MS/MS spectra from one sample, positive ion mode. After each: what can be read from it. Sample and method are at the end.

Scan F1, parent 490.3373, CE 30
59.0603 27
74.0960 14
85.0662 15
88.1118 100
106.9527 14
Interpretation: Fragments with one fitting formula: 88.1118 C5H14N+, 74.0960 C4H12N+, 59.0603 C2H7N2+. The spectrum may be mixed. Retention time: 1148 s.

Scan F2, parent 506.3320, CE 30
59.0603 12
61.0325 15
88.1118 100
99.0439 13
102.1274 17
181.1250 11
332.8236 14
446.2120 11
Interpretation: Fragments with one fitting formula: 102.1274 C6H16N+, 99.0439 C5H7O2+, 88.1118 C5H14N+, 59.0603 C2H7N2+. Retention time: 1148 s.

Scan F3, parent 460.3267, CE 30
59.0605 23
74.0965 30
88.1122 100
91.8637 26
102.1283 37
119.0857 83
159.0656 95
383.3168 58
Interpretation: Fragments with one fitting formula: 119.0857 C9H11+, 88.1122 C5H14N+, 74.0965 C4H12N+, 59.0605 C2H7N2+. The spectrum may be mixed. Retention time: 1148 s.

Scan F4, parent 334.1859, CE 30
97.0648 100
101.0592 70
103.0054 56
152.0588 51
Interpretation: The ion is C15H28NO7+. A better scan would help confirm this. Confidence 0.90. Retention time: 1149 s.
Fragment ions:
97.0648 C6H9O+
101.0592 C5H9O2+

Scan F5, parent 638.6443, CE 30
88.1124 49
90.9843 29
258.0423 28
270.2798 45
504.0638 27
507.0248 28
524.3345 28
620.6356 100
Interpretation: Tentative composition C41H84NO3+. Retention time: 1149 s.

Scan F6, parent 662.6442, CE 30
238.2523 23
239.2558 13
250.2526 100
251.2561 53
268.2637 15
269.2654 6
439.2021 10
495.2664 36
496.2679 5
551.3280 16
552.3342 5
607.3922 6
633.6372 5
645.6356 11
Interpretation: Tentative composition C43H84NO3+. Another ion of the same compound would help confirm this. Confidence 0.83. Retention time: 1149 s.
Fragment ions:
238.2523 C16H32N+
250.2526 C17H32N+
268.2637 C17H34NO+

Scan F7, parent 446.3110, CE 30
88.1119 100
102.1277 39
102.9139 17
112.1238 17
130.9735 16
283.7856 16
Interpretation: Fragments with one fitting formula: 102.1277 C6H16N+, 88.1119 C5H14N+. Ranked ion formulas (unconfirmed): C23H44NO7+ 0.32. The spectrum may be mixed. Retention time: 1149 s.

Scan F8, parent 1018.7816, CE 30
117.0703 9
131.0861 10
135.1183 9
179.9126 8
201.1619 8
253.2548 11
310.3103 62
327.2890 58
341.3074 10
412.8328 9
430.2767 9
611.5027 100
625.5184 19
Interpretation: Ion C60H109NO9P+, likely [M+H]+ of C60H108NO9P; structure open. Class: Glycerophospholipids. Confidence 0.94. Retention time: 1149 s.
Fragment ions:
117.0703 C9H9+
131.0861 C10H11+
310.3103 C20H40NO+
327.2890 C20H39O3+
341.3074 C24H39N+•
611.5027 C40H67O4+
625.5184 C41H69O4+
Possible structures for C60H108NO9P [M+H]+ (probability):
CCC=CCC=CCC=CCC=CCC=CCCCC(=O)OC(COC(=O)CCCCCCCCCCCCCCCC)COP(=O)(O)OCCNC(=O)CCCCCCCCCCCCCCCCC: 0.27
CCC=CCC=CCC=CCC=CCC=CCCCC(=O)OCC(COP(=O)(O)OCCNC(=O)CCCCCCCCCCCCCCCCC)OC(=O)CCCCCCCCCCCCCCCC: 0.22
none of these: 0.51

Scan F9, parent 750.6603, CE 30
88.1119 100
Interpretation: Tentative composition C46H88NO6+. Confidence 0.55. The spectrum may be mixed. Retention time: 1150 s.

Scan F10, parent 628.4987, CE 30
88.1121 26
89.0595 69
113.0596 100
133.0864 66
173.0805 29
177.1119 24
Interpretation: Tentative composition C32H70NO10+. Confidence 0.71. The spectrum may be mixed. Retention time: 1150 s.
Fragment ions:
89.0595 C4H9O2+
113.0596 C6H9O2+
133.0864 C6H13O3+
173.0805 C8H13O4+
177.1119 C8H17O4+

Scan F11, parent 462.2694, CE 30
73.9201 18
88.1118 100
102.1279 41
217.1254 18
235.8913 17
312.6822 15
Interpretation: Fragments with one fitting formula: 102.1279 C6H16N+, 88.1118 C5H14N+. The spectrum may be mixed. Retention time: 1150 s.

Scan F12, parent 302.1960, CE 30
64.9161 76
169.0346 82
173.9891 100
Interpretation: Tentative composition C15H28NO5+. A better scan would help confirm this. Much of the strong signal is not assigned to this ion. Retention time: 1150 s.

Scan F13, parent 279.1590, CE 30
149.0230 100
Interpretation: Ion C16H23O4+, likely [M+H]+ of C16H22O4; structure open. Class: Benzene and substituted derivatives. Confidence 0.80. Retention time: 1150 s.
Fragment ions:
149.0230 C8H5O3+
Possible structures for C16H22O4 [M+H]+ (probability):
Dibutyl phthalate, CCCCOC(=O)c1ccccc1C(=O)OCCCC: 0.30
Diisobutyl phthalate, CC(C)COC(=O)c1ccccc1C(=O)OCC(C)C: 0.12
none of these: 0.58

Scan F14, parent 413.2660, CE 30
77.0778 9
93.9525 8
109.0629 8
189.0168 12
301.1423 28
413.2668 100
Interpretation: The ion is C24H38NaO4+. A better scan would help confirm this. Retention time: 1150 s.

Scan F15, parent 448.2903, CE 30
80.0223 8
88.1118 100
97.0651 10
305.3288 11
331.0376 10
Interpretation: Ranked ion formulas (unconfirmed): C22H42NO8+ 0.66. Under C22H42NO8+: fragments: 97.0651 C6H9O+, 88.1118 C5H14N+. Retention time: 1150 s.

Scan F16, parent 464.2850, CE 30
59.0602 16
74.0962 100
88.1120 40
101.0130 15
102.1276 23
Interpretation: Tentative composition C22H42NO9+. Another ion of the same compound would help confirm this. Confidence 0.73. The spectrum may be mixed. Retention time: 1151 s.
Fragment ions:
74.0962 C4H12N+
88.1120 C5H14N+
102.1276 C6H16N+

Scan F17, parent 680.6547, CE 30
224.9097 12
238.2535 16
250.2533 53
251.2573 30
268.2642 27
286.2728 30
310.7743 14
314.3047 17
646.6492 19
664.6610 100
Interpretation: The ion is C43H86NO4+. Retention time: 1151 s.

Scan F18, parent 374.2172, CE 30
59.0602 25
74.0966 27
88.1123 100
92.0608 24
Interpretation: Tentative composition C18H32NO7+. A better scan would help confirm this. Confidence 0.73. The spectrum may be mixed. Retention time: 1151 s.
Fragment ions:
74.0966 C4H12N+
88.1123 C5H14N+

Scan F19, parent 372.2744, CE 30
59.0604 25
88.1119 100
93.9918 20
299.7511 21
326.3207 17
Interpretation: Tentative composition C20H38NO5+. A better scan would help confirm this. Confidence 0.88. The spectrum may be mixed. Retention time: 1151 s.
Fragment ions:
88.1119 C5H14N+
93.9918 C4NO2+
Possible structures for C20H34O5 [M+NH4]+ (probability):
PGD1, CCCCCC(O)C=CC1C(=O)CC(O)C1CCCCCCC(=O)O: 0.21
none of these: 0.79

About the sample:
Species: Caenorhabditis elegans
Mass spectrometer: Thermo Orbitrap ID-X Tribrid
Sample metadata: material: whole worms (day 1 adults); method: positive mode lipidomics, C18; time: day 1 adult; genotype: osm-8(dr170) mutant; medium: NGM plates with OP50, 51 mM NaCl; sample source: C.Elegans tissue
Study: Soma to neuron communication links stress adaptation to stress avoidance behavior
